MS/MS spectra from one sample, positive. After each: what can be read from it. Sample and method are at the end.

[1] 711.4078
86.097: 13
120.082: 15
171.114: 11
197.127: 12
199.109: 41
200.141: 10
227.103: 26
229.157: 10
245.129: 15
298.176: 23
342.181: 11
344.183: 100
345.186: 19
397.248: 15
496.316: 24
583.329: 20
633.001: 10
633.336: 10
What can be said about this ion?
Low-mass fragments fit 86.097 C5H12N+. No confident formula. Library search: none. Retention time: 2.9 min.

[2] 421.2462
151.124: 59 [C9H15N2+]
152.127: 6
179.119: 12 [C10H15N2O+]
207.114: 100 [C11H15N2O2+]
208.118: 10
215.141: 73 [C10H19N2O3+]
216.144: 7
What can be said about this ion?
C21H33N4O5+; most likely C21H32N4O5 as [M+H]+. No structure assigned. Confidence 0.84. Retention time: 2.9 min.

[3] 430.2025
86.098: 3
174.059: 27 [C7H12NO2S+]
175.060: 3
202.053: 8 [C8H12NO3S+]
229.156: 100 [C11H21N2O3+]
230.158: 9
254.211: 4 [C15H28NO2+]
271.114: 8
299.108: 24
299.175: 4 [C18H23N2O2+]
327.171: 5
382.201: 3
428.282: 3
Annotation?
C19H32N3O6S+; most likely C19H31N3O6S as [M+H]+. No structure assigned. Confidence 0.89. Retention time: 2.9 min.

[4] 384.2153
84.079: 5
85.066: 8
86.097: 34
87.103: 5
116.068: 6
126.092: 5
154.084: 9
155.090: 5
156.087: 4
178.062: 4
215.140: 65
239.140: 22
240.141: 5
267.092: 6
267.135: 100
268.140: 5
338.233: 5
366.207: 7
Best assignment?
Low-mass fragments fit 86.097 C5H12N+, 85.066 C5H9O+, 84.079 C5H10N+. No confident formula. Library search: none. Retention time: 2.9 min.

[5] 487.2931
105.071: 9 [C8H9+]
116.072: 8 [C5H10NO2+]
120.083: 9
129.071: 6 [C10H9+]
130.066: 6 [C9H8N+]
132.081: 42 [C9H10N+]
188.144: 61 [C13H18N+]
189.144: 5
215.140: 100 [C10H19N2O3+]
216.143: 14
229.134: 19 [C14H17N2O+]
245.165: 21 [C15H21N2O+]
272.164: 5 [C17H22NO2+]
273.162: 43 [C16H21N2O2+]
274.164: 9
374.209: 44
375.212: 9
487.294: 40 [precursor]
What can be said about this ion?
C26H39N4O5+; most likely C26H38N4O5 as [M+H]+. No structure assigned. Confidence 0.76. Retention time: 3.0 min.

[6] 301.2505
81.073: 4
84.081: 66 [C5H10N+]
85.083: 6
85.102: 5 [C6H13+]
129.075: 4
129.102: 53 [C6H13N2O+]
130.086: 39 [C6H12NO2+]
147.113: 37 [C6H15N2O2+]
153.063: 8
156.080: 5
188.078: 4
215.121: 4
238.220: 6
241.084: 3
283.241: 5 [C16H31N2O2+]
284.227: 10
285.250: 6
301.250: 100 [precursor]
Which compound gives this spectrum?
[M+H]+ of C16H32N2O3; probably Lys-C10:0, CCCCCCCCCC(=O)NC(CCCCN)C(=O)O or a near isomer. Likely class: Carboxylic acids and derivatives. This scan alone may not settle the call. Confidence 0.70. Retention time: 3.0 min.
Structure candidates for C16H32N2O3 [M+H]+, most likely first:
  45% Lys-C10:0, CCCCCCCCCC(=O)NC(CCCCN)C(=O)O
  3% C10:0 N-Acyl Lysine, CCCCCCCCCC(=O)NCCCCC(N)C(=O)O
  52% other

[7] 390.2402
86.097: 13 [C5H12N+]
105.067: 5 [C3H9N2O2+]
117.059: 7
119.075: 6
120.081: 29 [C8H10N+]
130.066: 18 [C9H8N+]
132.080: 66 [C9H10N+]
133.085: 12
144.081: 6 [C10H10N+]
171.118: 7 [C13H15+]
188.144: 100 [C13H18N+]
189.147: 13
245.168: 25
273.162: 40 [C16H21N2O2+]
274.162: 9
277.157: 89
278.163: 15 [C18H20N3+]
390.242: 87 [precursor]
Annotation?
Ion formula probably C21H32N3O4+. Confidence 0.78. Retention time: 3.0 min.

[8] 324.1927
105.069: 2 [C8H9+]
120.080: 8 [C8H10N+]
132.082: 3 [C9H10N+]
137.073: 15
150.078: 7
151.086: 5 [C8H11N2O+]
151.123: 10 [C9H15N2+]
167.119: 2 [C9H15N2O+]
178.083: 13 [C5H12N3O4+]
179.119: 28 [C10H15N2O+]
180.121: 3
181.125: 2
194.131: 3
207.115: 25 [C11H15N2O2+]
225.126: 3
245.096: 2
293.118: 3
324.193: 100 [precursor]
What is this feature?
C16H26N3O4+; most likely C16H25N3O4 as [M+H]+. No structure assigned. Confidence 0.82. Retention time: 3.0 min.

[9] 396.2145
86.095: 7 [C5H12N+]
126.093: 17 [C7H12NO+]
140.069: 10 [C7H10NO2+]
154.087: 11 [C8H12NO2+]
154.122: 30 [C9H16NO+]
194.120: 38
195.124: 9
212.118: 14 [C13H14N3+]
223.145: 100 [C12H19N2O2+]
224.151: 10
251.142: 27 [C18H19O+]
269.151: 24
279.135: 43 [C14H19N2O4+]
281.151: 7 [C14H21N2O4+]
350.213: 11
353.202: 7
394.236: 18
396.214: 22 [precursor]
Annotation?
C19H30N3O6+; most likely C19H29N3O6 as [M+H]+. No structure assigned. Confidence 0.73. Retention time: 3.0 min.

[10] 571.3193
86.097: 12 [C5H12N+]
116.069: 8
120.080: 11 [C8H10N+]
149.068: 9
150.080: 31
198.124: 10 [C9H16N3O2+]
205.134: 64 [C12H17N2O+]
206.134: 14
217.135: 8 [C13H17N2O+]
229.161: 12 [C16H21O+]
230.116: 18
233.130: 100 [C13H17N2O2+]
234.134: 24
244.129: 8 [C10H18N3O4+]
245.134: 10
342.183: 8 [C19H24N3O3+]
344.186: 12 [C20H26NO4+]
474.752: 7
Identity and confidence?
Ion formula probably C29H43N6O6+. Another ion of the same compound would help confirm this. Confidence 0.71. Retention time: 3.0 min.

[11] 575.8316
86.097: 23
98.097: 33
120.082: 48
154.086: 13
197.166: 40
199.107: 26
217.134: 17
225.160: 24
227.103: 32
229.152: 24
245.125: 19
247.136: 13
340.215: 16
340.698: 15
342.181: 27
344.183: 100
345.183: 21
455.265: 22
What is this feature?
Low-mass fragments fit 98.097 C6H12N+, 86.097 C5H12N+. No confident formula. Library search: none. Retention time: 3.1 min.

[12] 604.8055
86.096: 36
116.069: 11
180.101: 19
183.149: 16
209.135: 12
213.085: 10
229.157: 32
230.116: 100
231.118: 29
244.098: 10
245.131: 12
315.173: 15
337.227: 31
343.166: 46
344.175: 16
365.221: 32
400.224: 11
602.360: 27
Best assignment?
Low-mass fragments fit 116.069 C5H10NO2+, 86.096 C5H12N+. No confident formula. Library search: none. Retention time: 3.1 min.

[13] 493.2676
138.055: 5 [C7H8NO2+]
140.071: 5 [C7H10NO2+]
154.122: 6 [C9H16NO+]
194.118: 100 [C11H16NO2+]
195.122: 16
215.141: 11
223.145: 54 [C12H19N2O2+]
224.148: 10
229.156: 8
251.139: 8 [C13H19N2O3+]
269.152: 14
279.136: 82 [C14H19N2O4+]
280.140: 10
348.192: 19
349.202: 6
376.189: 25
447.264: 16 [C23H35N4O5+]
493.268: 15 [precursor]
Best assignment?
C24H37N4O7+; most likely C24H36N4O7 as [M+H]+. No structure assigned. Confidence 0.87. Retention time: 3.1 min.

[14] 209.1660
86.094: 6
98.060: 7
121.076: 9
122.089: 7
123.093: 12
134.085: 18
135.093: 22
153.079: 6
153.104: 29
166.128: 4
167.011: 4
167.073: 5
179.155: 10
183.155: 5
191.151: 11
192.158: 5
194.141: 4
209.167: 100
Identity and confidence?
The ion is C12H21N2O+. This scan alone may not settle the call. Retention time: 3.1 min.

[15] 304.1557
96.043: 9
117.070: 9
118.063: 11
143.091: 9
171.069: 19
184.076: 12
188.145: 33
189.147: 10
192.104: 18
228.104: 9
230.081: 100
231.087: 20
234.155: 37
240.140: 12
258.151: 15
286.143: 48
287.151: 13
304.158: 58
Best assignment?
Losses from the precursor: H2O to 286.143, CH2O2 to 258.151, CH2O2 + H2O to 240.140. Low-mass fragments fit 117.070 C9H9+. No confident formula. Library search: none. Retention time: 3.1 min.

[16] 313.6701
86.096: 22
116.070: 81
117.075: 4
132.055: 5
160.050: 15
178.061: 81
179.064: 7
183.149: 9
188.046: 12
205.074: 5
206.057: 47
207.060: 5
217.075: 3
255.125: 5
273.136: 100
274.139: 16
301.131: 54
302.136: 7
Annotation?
Low-mass fragments fit 86.096 C5H12N+. No confident formula. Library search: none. Retention time: 3.1 min.

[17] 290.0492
91.054: 8 [C7H7+]
110.074: 18
111.079: 10
116.071: 17
133.029: 8 [C8H5O2+]
160.037: 14
171.030: 8
175.021: 9 [C10H7OS+]
210.057: 11
211.063: 8
216.013: 51 [C11H6NO2S+]
223.165: 9
227.022: 10
229.020: 9
244.045: 62 [C13H10NO2S+]
245.043: 10
288.159: 10
290.050: 100 [precursor]
Which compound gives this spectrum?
C14H12NO4S+; most likely C14H11NO4S as [M+H]+. No structure assigned. This scan alone may not settle the call. Confidence 0.89. Retention time: 3.2 min.

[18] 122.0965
79.058: 6
95.061: 4
105.070: 100 [C8H9+]
106.058: 4
106.075: 8
107.019: 4
122.099: 24
Best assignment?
The ion is C8H12N+. This scan alone may not settle the call. Confidence 0.98. Retention time: 3.2 min.

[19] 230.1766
86.096: 79 [C5H12N+]
95.092: 4
99.079: 14 [C6H11O+]
100.100: 4
110.972: 4
125.056: 5
125.074: 4
132.069: 4
132.102: 100 [C6H14NO2+]
133.099: 4
137.043: 4
166.015: 4
181.097: 11
182.102: 6
183.117: 4
184.173: 8
185.176: 6
212.169: 9
Identity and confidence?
C12H24NO3+; most likely C12H23NO3 as [M+H]+. No structure assigned. This scan alone may not settle the call. Confidence 0.92. Retention time: 3.2 min.

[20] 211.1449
86.024: 2 [C3H4NO2+]
86.096: 15 [C5H12N+]
98.059: 4 [C5H8NO+]
107.088: 2
114.095: 2
127.080: 2
138.125: 3
143.999: 2
154.075: 8
161.010: 2
166.056: 2
167.058: 3
169.094: 2
171.063: 2
183.151: 7 [C10H19N2O+]
188.094: 3
197.103: 2
211.145: 100 [precursor]
Best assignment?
[M+H]+ of C11H18N2O2; a weak lead is Cyclo(proline-leucine), CC(C)CC1NC(=O)C2CCCN2C1=O or something close to it. Confidence 0.55. Retention time: 3.2 min.
Structure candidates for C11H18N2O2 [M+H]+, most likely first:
  34% Cyclo(proline-leucine), CC(C)CC1NC(=O)C2CCCN2C1=O
  3% CCCCC1NC(=O)C2CCCN2C1=O
  63% other

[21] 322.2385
91.054: 5 [C7H7+]
93.069: 8 [C7H9+]
121.065: 100 [C8H9O+]
122.070: 7
150.094: 28
210.114: 39 [C11H16NO3+]
211.123: 5
229.112: 3
274.187: 4
322.240: 65 [precursor]
Best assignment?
C19H32NO3+; most likely C19H31NO3 as [M+H]+. No structure assigned. This scan alone may not settle the call. Confidence 0.71. Retention time: 3.2 min.

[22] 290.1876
86.096: 3 [C5H12N+]
116.071: 5 [C5H10NO2+]
148.069: 4
148.089: 5
164.086: 4
168.051: 3
176.083: 7 [C9H10N3O+]
204.079: 7 [C10H10N3O2+]
205.086: 6
220.149: 3
223.159: 3
242.170: 3
247.136: 11
248.098: 3
248.140: 34 [C13H18N3O2+]
249.148: 5
251.146: 4
290.187: 100 [precursor]
What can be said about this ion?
Ion formula probably C16H24N3O2+. This scan alone may not settle the call. Confidence 0.72. Retention time: 3.3 min.

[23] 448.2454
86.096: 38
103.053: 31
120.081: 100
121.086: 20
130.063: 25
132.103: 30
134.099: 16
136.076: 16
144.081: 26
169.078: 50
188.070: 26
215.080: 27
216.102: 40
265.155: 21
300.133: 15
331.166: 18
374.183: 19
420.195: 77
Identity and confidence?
Low-mass fragments fit 144.081 C10H10N+, 120.081 C8H10N+, 86.096 C5H12N+. No confident formula. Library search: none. Retention time: 3.3 min.

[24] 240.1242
96.043: 16 [C5H6NO+]
97.047: 5
110.058: 5
137.076: 8
144.033: 5
147.056: 6
152.107: 20 [C9H14NO+]
170.049: 4
184.063: 6
190.138: 8
197.130: 4
198.086: 10
198.113: 100 [C10H16NO3+]
199.114: 26
200.119: 9
227.089: 4
229.140: 5
240.124: 8 [precursor]
Annotation?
C12H18NO4+; most likely C12H17NO4 as [M+H]+. No structure assigned. This scan alone may not settle the call. Confidence 0.77. Retention time: 3.3 min.

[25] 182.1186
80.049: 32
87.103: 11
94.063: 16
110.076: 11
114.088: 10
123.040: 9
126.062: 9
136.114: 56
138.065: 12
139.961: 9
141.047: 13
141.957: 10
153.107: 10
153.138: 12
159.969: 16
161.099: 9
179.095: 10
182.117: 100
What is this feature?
Ion formula probably C10H16NO2+. Retention time: 3.4 min.

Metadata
Source given for the study: Escherichia coli
Acquired on: maXis 4G
Sample: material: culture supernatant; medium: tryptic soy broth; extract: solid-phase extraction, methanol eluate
Study: AMG Bloom Attack
